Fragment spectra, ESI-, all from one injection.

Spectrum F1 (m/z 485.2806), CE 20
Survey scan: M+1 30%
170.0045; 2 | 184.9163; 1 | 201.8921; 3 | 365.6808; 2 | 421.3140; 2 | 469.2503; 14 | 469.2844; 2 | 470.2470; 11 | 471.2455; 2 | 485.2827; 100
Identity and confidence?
Ion formula probably C29H42O4P-. This scan alone may not settle the call. RT 110 s.

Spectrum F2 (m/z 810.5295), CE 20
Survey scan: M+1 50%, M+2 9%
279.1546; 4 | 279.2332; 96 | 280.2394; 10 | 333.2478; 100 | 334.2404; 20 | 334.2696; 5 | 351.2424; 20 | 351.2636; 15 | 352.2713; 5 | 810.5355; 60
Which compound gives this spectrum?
Ion formula probably C44H77NO10P-. Estimated probability 0.64. RT 184 s.
Peaks: m/z 279.2332 C18H31O2-; m/z 333.2478 C24H31N-•; m/z 334.2404 C20H32NO3-; m/z 351.2424 C20H33NO4-•; m/z 352.2713 C17H38NO6-; m/z 810.5355 C44H77NO10P- precursor

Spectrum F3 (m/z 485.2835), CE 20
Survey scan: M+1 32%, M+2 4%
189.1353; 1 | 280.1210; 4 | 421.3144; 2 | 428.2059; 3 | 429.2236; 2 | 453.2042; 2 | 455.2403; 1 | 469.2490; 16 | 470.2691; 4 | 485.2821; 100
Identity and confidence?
[M-H]- of C29H43O4P; best candidate, uncertain: CC(C)(C)c1cc2c(c(C(C)(C)C)c1)OP(=O)(O)Oc1c(cc(C(C)(C)C)cc1C(C)(C)C)C2. This scan alone may not settle the call. Estimated probability 0.58. RT 109 s.
Peaks: m/z 469.2490 C28H38O4P- loss of CH4; m/z 485.2821 C29H42O4P- precursor
Structure candidates for C29H43O4P [M-H]-, most likely first: CC(C)(C)c1cc2c(c(C(C)(C)C)c1)OP(=O)(O)Oc1c(cc(C(C)(C)C)cc1C(C)(C)C)C2 58%; not listed 42%

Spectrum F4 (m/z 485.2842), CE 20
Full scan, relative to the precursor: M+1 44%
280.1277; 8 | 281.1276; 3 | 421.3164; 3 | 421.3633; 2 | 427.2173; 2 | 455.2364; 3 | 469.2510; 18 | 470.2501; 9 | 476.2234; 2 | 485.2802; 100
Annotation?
Ion formula probably C29H42O4P-. This scan alone may not settle the call. RT 108 s.

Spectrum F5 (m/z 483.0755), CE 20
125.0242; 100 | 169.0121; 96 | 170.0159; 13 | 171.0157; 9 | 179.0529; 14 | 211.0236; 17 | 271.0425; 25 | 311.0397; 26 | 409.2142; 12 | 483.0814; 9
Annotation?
Tentatively O=C(OCC1OC(OC(=O)c2cc(O)c(O)c(O)c2)C(O)C(O)C1O)c1cc(O)c(O)c(O)c1 or a related isomer (C20H20O14, [M-H]-). RT 22 s.

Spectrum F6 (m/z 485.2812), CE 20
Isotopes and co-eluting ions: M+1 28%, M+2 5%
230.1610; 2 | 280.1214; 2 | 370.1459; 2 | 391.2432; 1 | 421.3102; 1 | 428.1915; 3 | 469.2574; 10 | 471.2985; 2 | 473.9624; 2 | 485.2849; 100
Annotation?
Ion formula probably C29H42O4P-. This scan alone may not settle the call. RT 110 s.

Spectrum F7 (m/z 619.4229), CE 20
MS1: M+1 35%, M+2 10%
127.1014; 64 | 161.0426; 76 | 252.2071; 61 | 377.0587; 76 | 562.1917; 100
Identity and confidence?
Ion formula probably C36H59O8-. This scan alone may not settle the call. Much of the strong signal is not assigned to this ion. RT 199 s.

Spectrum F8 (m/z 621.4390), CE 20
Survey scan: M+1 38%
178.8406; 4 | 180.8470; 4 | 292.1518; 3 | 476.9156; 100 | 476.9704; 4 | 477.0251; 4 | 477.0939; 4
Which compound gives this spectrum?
Ion formula probably C36H61O8-. Much of the strong signal is not assigned to this ion. RT 203 s.

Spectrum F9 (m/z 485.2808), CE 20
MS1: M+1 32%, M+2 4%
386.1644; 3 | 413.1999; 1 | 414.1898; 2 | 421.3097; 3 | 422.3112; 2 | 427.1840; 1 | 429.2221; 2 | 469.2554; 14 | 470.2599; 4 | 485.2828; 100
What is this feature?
Ion formula probably C29H42O4P-. This scan alone may not settle the call. RT 108 s.

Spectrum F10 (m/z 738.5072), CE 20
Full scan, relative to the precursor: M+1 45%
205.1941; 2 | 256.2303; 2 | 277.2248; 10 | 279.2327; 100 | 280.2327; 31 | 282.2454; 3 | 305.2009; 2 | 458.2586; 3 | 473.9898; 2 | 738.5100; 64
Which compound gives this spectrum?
Ion C41H73NO8P-, likely [M-H]- of C41H74NO8P; structure open. Class: Glycerophospholipids. Estimated probability 0.98. RT 209 s.
Peaks: m/z 279.2327 C18H31O2-; m/z 738.5100 C41H73NO8P- precursor

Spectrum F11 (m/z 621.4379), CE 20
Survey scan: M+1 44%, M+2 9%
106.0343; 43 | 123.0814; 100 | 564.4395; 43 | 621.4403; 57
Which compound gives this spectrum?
Ion formula probably C36H61O8-. Estimated probability 0.78. RT 204 s.
Peaks: m/z 123.0814 C8H11O-; m/z 564.4395 C34H60O6-•; m/z 621.4403 C36H61O8- precursor
Structure candidates for C35H60O6 [M+HCOO]-, most likely first: Daucosterol, CCC(CCC(C)C1CCC2C3CC=C4CC(OC5OC(CO)C(O)C(O)C5O)CCC4(C)C3CCC12C)C(C)C 27%; not listed 73%

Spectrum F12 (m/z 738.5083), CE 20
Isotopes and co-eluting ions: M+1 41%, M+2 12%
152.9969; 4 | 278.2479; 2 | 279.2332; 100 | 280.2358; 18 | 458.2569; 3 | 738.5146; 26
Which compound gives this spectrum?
Ion C41H73NO8P-, likely [M-H]- of C41H74NO8P; structure open. Class: Glycerophospholipids. Estimated probability 0.99. RT 208 s.
Peaks: m/z 152.9969 C3H6O5P-; m/z 279.2332 C18H31O2-; m/z 738.5146 C41H73NO8P- precursor

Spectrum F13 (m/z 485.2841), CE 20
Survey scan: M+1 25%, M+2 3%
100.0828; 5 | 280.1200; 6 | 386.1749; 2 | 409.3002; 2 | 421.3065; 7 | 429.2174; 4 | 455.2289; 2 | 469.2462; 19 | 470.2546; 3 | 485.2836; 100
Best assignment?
Ion formula probably C29H42O4P-. This scan alone may not settle the call. RT 107 s.

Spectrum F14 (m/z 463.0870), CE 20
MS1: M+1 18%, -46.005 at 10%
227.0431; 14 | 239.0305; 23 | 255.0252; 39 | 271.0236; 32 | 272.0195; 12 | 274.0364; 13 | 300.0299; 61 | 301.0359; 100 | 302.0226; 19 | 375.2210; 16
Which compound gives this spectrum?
Composition C21H19O12-; not identified further. RT 23 s.

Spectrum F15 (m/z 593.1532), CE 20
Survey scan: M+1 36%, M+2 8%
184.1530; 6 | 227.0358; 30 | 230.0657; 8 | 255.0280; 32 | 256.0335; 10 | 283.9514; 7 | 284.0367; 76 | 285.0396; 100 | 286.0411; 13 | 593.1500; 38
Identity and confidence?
Tentatively kaempferol-3-O-rutinoside, CC1OC(OCC2OC(Oc3c(-c4ccc(O)cc4)oc4cc(O)cc(O)c4c3=O)C(O)C(O)C2O)C(O)C(O)C1O or a related isomer (C27H30O15, [M-H]-). Class: Flavonoids. Estimated probability 0.64. RT 21 s.
Peaks: m/z 227.0358 C13H7O4-; m/z 285.0396 C15H9O6-; m/z 593.1500 C27H29O15- precursor
Structure candidates for C27H30O15 [M-H]-, most likely first: kaempferol-3-O-rutinoside, CC1OC(OCC2OC(Oc3c(-c4ccc(O)cc4)oc4cc(O)cc(O)c4c3=O)C(O)C(O)C2O)C(O)C(O)C1O 64%; Kaempferol-3-O-glucoside-3''-rhamnoside, CC1OC(OC2C(O)C(CO)OC(Oc3c(-c4ccc(O)cc4)oc4cc(O)cc(O)c4c3=O)C2O)C(O)C(O)C1O 3%; Kaempferol-7-O-neohesperidoside, CC1OC(OC2C(Oc3c(-c4ccc(O)cc4)oc4cc(O)cc(O)c4c3=O)OC(CO)C(O)C2O)C(O)C(O)C1O 3%; not listed 30%

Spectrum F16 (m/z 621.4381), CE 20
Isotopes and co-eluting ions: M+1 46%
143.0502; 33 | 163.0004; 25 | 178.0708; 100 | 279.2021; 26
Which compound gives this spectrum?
Ion formula probably C36H61O8-. This scan alone may not settle the call. RT 205 s.

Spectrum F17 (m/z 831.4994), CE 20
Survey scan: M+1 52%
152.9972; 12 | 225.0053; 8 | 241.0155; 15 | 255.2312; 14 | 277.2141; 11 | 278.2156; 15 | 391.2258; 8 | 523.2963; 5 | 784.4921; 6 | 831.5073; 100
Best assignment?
Likely the lipid PI 34:3 (C43H77O13P, [M-H]-). Estimated probability 0.88. RT 217 s.
Peaks: m/z 225.0053 C9H5O7-; m/z 255.2312 C16H31O2-; m/z 831.5073 C43H76O13P- precursor

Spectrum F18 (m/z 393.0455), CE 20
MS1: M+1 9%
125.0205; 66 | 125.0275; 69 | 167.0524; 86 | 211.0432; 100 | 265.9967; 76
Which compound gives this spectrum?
Reads as multiply charged ion. This ion alone may not settle the call. Estimated probability 0.90. RT 15 s.

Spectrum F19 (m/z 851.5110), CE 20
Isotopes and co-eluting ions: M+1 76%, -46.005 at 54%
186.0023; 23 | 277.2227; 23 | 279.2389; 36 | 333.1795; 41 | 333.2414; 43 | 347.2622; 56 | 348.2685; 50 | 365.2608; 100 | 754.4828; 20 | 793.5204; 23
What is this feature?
Ion formula probably C46H76O12P-. Estimated probability 0.52. RT 177 s.
Peaks: m/z 333.2414 C21H33O3-; m/z 348.2685 C22H36O3-•

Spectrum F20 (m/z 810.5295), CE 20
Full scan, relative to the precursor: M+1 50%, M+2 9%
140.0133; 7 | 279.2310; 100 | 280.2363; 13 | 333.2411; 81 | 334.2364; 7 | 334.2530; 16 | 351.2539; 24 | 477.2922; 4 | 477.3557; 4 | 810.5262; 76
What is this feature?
Ion formula probably C44H77NO10P-. Estimated probability 0.64. RT 184 s.
Peaks: m/z 279.2310 C18H31O2-; m/z 333.2411 C21H33O3-; m/z 351.2539 C21H35O4-; m/z 810.5262 C44H77NO10P- precursor

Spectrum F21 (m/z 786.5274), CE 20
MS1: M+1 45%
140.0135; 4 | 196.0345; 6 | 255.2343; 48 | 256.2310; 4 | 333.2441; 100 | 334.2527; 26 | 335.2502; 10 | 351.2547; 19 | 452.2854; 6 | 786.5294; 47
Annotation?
No formula scored well. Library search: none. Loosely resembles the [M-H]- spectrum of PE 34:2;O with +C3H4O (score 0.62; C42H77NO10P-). RT 193 s.

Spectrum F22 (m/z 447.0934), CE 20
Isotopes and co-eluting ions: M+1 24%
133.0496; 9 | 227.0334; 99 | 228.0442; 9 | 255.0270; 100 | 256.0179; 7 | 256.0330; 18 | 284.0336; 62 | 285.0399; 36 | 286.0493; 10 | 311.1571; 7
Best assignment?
Likely Kaempferol-3-O-glucoside, O=c1c(OC2OC(CO)C(O)C(O)C2O)c(-c2ccc(O)cc2)oc2cc(O)cc(O)c12 or a close isomer (C21H20O11, [M-H]-). Class: Flavonoids. Estimated probability 0.83. RT 19 s.
Peaks: m/z 133.0496 C5H9O4-; m/z 227.0334 C13H7O4-; m/z 284.0336 C15H8O6-•; m/z 285.0399 C15H9O6-
Structure candidates for C21H20O11 [M-H]-, most likely first: Kaempferol-3-O-glucoside, O=c1c(OC2OC(CO)C(O)C(O)C2O)c(-c2ccc(O)cc2)oc2cc(O)cc(O)c12 83%; not listed 17%

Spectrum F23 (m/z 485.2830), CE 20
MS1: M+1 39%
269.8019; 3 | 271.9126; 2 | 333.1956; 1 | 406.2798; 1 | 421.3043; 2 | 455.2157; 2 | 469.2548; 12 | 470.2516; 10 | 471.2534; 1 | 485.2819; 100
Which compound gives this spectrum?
Ion formula probably C29H42O4P-. This scan alone may not settle the call. RT 109 s.

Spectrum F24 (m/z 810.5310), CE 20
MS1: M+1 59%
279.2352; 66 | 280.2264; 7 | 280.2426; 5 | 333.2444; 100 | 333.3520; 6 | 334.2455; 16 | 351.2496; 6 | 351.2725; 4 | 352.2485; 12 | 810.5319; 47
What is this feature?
Ion formula probably C44H77NO10P-. Estimated probability 0.64. RT 185 s.
Peaks: m/z 280.2264 C17H30NO2-; m/z 333.2444 C21H33O3-; m/z 333.3520 C24H45-; m/z 352.2485 C20H34NO4-; m/z 810.5319 C44H77NO10P- precursor

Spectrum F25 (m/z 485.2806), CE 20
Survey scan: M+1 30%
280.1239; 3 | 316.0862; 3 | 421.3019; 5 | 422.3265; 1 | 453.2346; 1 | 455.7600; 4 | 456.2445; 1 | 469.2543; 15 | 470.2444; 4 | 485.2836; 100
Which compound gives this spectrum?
[M-H]- of C29H43O4P; best candidate, uncertain: CC(C)(C)c1cc2c(c(C(C)(C)C)c1)OP(=O)(O)Oc1c(cc(C(C)(C)C)cc1C(C)(C)C)C2. This scan alone may not settle the call. Estimated probability 0.58. RT 110 s.
Peaks: m/z 280.1239 C15H21O3P-•; m/z 316.0862 C17H17O4P-•; m/z 469.2543 C28H38O4P- loss of CH4; m/z 485.2836 C29H42O4P- precursor
Structure candidates for C29H43O4P [M-H]-, most likely first: CC(C)(C)c1cc2c(c(C(C)(C)C)c1)OP(=O)(O)Oc1c(cc(C(C)(C)C)cc1C(C)(C)C)C2 58%; not listed 42%

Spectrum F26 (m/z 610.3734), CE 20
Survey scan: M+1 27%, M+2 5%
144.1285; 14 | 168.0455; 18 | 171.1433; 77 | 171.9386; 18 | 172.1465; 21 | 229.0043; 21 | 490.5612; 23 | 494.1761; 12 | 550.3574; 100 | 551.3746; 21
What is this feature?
Ion formula probably C29H57NO10P-. RT 133 s.

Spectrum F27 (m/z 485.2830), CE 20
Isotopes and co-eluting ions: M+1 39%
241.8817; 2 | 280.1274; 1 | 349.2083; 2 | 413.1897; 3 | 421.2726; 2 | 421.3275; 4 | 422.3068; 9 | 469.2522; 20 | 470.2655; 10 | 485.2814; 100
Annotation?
[M-H]- of C29H43O4P; best candidate, uncertain: CC(C)(C)c1cc2c(c(C(C)(C)C)c1)OP(=O)(O)Oc1c(cc(C(C)(C)C)cc1C(C)(C)C)C2. This scan alone may not settle the call. Estimated probability 0.58. RT 108 s.
Peaks: m/z 413.1897 C24H30O4P- loss of C5H12; m/z 469.2522 C28H38O4P- loss of CH4; m/z 485.2814 C29H42O4P- precursor
Structure candidates for C29H43O4P [M-H]-, most likely first: CC(C)(C)c1cc2c(c(C(C)(C)C)c1)OP(=O)(O)Oc1c(cc(C(C)(C)C)cc1C(C)(C)C)C2 58%; not listed 42%

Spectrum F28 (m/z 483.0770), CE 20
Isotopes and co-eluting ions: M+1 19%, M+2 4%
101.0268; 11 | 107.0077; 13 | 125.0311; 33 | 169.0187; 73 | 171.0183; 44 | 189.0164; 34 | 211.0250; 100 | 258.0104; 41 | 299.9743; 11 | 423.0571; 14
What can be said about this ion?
Composition C20H19O14-; not identified further. Much of the strong signal is not assigned to this ion. RT 15 s.

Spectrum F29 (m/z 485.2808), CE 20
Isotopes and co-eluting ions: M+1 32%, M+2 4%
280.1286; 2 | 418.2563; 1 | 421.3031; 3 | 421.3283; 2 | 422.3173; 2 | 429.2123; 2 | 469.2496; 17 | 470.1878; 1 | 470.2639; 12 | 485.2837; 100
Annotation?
Ion formula probably C29H42O4P-. This scan alone may not settle the call. RT 107 s.

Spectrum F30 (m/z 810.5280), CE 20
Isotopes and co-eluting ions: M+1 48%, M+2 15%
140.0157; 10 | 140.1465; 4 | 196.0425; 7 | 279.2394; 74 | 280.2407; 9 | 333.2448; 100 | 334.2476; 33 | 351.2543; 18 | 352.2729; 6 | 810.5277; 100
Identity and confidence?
Ion formula probably C44H77NO10P-. Estimated probability 0.64. RT 186 s.
Peaks: m/z 333.2448 C21H33O3-; m/z 351.2543 C21H35O4-; m/z 352.2729 C17H38NO6-; m/z 810.5277 C44H77NO10P- precursor

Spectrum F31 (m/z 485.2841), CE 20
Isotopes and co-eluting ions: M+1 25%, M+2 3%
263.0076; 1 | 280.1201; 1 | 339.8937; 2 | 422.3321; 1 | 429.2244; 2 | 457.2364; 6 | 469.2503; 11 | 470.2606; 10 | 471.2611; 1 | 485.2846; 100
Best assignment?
[M-H]- of C29H43O4P; best candidate, uncertain: CC(C)(C)c1cc2c(c(C(C)(C)C)c1)OP(=O)(O)Oc1c(cc(C(C)(C)C)cc1C(C)(C)C)C2. This scan alone may not settle the call. Estimated probability 0.58. RT 107 s.
Peaks: m/z 469.2503 C28H38O4P- loss of CH4; m/z 470.2606 C28H39O4P-•; m/z 485.2846 C29H42O4P- precursor
Structure candidates for C29H43O4P [M-H]-, most likely first: CC(C)(C)c1cc2c(c(C(C)(C)C)c1)OP(=O)(O)Oc1c(cc(C(C)(C)C)cc1C(C)(C)C)C2 58%; not listed 42%

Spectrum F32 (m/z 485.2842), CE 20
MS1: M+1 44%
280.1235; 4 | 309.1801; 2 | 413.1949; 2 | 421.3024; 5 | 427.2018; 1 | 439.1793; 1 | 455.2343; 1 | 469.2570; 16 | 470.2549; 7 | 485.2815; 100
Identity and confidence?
Ion formula probably C29H42O4P-. This scan alone may not settle the call. RT 108 s.

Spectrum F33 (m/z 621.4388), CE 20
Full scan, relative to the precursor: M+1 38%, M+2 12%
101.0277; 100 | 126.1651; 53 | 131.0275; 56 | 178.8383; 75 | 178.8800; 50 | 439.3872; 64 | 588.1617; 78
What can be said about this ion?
Composition C36H61O8-; not identified further. This scan alone may not settle the call. Much of the strong signal is not assigned to this ion. RT 207 s.

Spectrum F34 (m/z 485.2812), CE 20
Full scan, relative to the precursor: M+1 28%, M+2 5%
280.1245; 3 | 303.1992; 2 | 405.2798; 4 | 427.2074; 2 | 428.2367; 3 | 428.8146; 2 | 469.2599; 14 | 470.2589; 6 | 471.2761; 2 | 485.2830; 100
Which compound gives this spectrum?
Ion formula probably C29H42O4P-. This scan alone may not settle the call. RT 110 s.

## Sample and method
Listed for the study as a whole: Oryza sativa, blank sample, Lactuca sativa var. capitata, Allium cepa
Acquired on: Waters Xevo G2 Q-Tof
Run details: tissue: leaf, stem; organism: Ricinus communis; growth med: soil (promix and vermiculite)
Data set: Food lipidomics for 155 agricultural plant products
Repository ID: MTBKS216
